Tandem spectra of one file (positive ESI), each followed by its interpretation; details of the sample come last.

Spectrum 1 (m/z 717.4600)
strong (>30%): 700.459 [C42H60N4O5+•]
medium (5-30%): 191.133 532.140 644.399 699.590
weak (<5%): 588.251
ID: [M+NH4]+ of C42H57N3O6, probably Antioxidant TH-1790, Cc1cc(C(C)(C)C)c(O)c(C)c1Cn1c(=O)n(Cc2c(C)cc(C(C)(C)C)c(O)c2C)c(=O)n(Cc2c(C)cc(C(C)(C)C)c(O)c2C)c1=O. A better scan would help confirm this. tR 10.7 min.
Candidates for C42H57N3O6 [M+NH4]+, with the chance of each: Antioxidant TH-1790, Cc1cc(C(C)(C)C)c(O)c(C)c1Cn1c(=O)n(Cc2c(C)cc(C(C)(C)C)c(O)c2C)c(=O)n(Cc2c(C)cc(C(C)(C)C)c(O)c2C)c1=O (0.76); none of these (0.24)

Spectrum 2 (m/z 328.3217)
strong (>30%): 310.311 [C20H40NO+ (loss of H2O)] 311.295 [C20H39O2+ (loss of NH3)] 328.322 [C20H42NO2+ (precursor)]
medium (5-30%): 95.086 [C7H11+] 97.101 [C7H13+] 109.101 [C8H13+] 215.071 267.269 [C18H35O+ (loss of C2H7NO)]
weak (<5%): 111.117 123.117 [C9H15+] 137.133
ID: [M+H]+ of C20H41NO2; probably NAE 18:0, CCCCCCCCCCCCCCCCCC(=O)NCCO or a near isomer. Class: Organonitrogen compounds. tR 10.7 min.
Candidates for C20H41NO2 [M+H]+, with the chance of each: NAE 18:0, CCCCCCCCCCCCCCCCCC(=O)NCCO (0.70); none of these (0.30)

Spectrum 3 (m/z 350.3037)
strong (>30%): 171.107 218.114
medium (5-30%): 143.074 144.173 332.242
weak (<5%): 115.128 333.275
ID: Best ion formula, uncertain: C20H41NNaO2+. Another ion of the same compound would help confirm this. tR 10.8 min.

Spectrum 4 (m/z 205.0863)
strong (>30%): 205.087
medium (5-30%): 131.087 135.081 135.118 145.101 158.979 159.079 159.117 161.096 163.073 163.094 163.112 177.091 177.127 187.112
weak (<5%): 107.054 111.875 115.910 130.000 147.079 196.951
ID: Best ion formula, uncertain: C12H13O3+. A better scan would help confirm this. tR 11.0 min.

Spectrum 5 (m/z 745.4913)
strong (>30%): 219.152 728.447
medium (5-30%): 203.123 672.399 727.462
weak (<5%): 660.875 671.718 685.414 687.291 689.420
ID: Best ion formula, uncertain: C44H65N4O6+. Another ion of the same compound would help confirm this. tR 11.1 min.

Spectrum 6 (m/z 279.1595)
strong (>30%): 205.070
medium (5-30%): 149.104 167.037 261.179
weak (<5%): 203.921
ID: Ion formula C16H23O4+; adduct and structure open. A better scan would help confirm this. Some main peaks are unassigned, so the spectrum may be mixed. tR 11.2 min.

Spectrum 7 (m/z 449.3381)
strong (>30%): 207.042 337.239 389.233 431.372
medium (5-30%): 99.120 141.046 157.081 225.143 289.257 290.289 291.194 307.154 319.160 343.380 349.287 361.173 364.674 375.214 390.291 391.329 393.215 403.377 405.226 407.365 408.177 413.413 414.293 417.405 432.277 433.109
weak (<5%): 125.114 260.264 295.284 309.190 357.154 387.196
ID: Ion formula C26H45N2O4+; adduct and structure open. A better scan would help confirm this. tR 11.4 min.

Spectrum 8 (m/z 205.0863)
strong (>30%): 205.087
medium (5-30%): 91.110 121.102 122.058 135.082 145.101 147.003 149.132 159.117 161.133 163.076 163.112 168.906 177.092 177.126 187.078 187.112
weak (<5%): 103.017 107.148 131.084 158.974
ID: Best ion formula, uncertain: C12H13O3+. A better scan would help confirm this. tR 11.5 min.

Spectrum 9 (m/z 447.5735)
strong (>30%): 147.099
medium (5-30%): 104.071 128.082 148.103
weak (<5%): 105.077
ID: Low-mass fragments fit 128.082 C5H10N3O+, 104.071 C4H10NO2+. tR 11.6 min.

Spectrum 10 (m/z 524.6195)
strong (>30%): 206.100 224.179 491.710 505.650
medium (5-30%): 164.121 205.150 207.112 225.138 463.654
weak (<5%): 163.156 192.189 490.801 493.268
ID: Likely inorganic or metal-containing ion. A better scan would help confirm this. tR 11.7 min.

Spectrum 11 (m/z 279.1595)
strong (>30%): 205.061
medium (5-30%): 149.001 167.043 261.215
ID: Ion formula C16H23O4+; adduct and structure open. A better scan would help confirm this. Some main peaks are unassigned, so the spectrum may be mixed. tR 11.9 min.

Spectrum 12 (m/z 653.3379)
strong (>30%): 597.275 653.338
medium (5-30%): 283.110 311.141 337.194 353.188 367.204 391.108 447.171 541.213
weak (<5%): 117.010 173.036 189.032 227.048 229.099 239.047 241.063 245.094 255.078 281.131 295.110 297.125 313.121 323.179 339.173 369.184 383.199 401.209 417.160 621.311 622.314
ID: Neutral losses: C4H8 to 597.275. Ranked ion formulas (unconfirmed): C34H55O8P2+ 0.23. tR 12.0 min.

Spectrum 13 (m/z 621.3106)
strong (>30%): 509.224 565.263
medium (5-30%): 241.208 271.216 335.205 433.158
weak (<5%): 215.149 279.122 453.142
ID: Ion formula C33H51O7P2+; adduct and structure open. A better scan would help confirm this. tR 12.1 min.

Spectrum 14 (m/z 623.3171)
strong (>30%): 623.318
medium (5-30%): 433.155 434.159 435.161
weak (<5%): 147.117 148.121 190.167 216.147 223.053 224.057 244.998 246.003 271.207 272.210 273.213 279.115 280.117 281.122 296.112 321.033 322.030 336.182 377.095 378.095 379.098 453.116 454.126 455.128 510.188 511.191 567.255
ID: Best ion formula, uncertain: C33H51O7P2+. What was isolated is the M+2 isotope of that ion. tR 12.1 min.

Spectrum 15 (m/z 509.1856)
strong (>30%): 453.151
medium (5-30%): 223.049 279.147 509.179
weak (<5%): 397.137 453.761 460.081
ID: Ranked ion formulas (unconfirmed): C26H29N4O5S+ 0.10. tR 12.2 min.

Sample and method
Instrument: LTQ Velos ETD
Sample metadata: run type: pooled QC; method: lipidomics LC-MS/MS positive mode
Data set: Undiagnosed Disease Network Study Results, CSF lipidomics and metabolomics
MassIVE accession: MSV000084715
